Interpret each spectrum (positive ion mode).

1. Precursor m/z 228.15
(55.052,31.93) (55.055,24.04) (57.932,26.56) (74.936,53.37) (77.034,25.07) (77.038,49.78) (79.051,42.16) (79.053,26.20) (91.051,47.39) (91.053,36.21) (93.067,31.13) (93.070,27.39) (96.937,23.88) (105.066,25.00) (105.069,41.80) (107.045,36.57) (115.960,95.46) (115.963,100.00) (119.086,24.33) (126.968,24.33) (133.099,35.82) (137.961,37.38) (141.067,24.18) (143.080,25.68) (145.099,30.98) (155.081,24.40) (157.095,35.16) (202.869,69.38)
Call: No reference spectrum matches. Formula: undetermined. Small ions: 93.070 C7H9+. It comes off at 32.9 min.

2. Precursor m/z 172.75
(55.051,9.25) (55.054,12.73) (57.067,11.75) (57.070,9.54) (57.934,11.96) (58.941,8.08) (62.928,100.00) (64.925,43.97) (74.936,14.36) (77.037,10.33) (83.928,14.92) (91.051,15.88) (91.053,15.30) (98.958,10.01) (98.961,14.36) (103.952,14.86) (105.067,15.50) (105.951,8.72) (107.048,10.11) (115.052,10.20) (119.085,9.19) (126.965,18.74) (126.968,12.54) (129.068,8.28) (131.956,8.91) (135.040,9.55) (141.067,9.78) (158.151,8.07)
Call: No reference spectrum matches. Formula: undetermined. It comes off at 32.9 min.

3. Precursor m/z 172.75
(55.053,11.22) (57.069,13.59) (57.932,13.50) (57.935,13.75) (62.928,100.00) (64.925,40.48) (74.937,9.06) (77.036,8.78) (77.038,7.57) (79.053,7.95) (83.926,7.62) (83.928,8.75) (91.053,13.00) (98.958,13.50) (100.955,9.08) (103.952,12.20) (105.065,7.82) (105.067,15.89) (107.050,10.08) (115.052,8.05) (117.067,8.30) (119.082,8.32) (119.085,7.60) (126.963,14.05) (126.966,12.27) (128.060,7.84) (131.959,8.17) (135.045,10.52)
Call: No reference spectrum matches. Formula: undetermined. It comes off at 32.9 min.

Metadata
Study organism: Water
Preparation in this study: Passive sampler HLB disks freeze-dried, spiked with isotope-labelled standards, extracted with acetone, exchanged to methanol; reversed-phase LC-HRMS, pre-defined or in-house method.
Material: drinking water passive sampler extract
Method: in-house method, reversed-phase LC-HRMS
Keywords: Network
MassIVE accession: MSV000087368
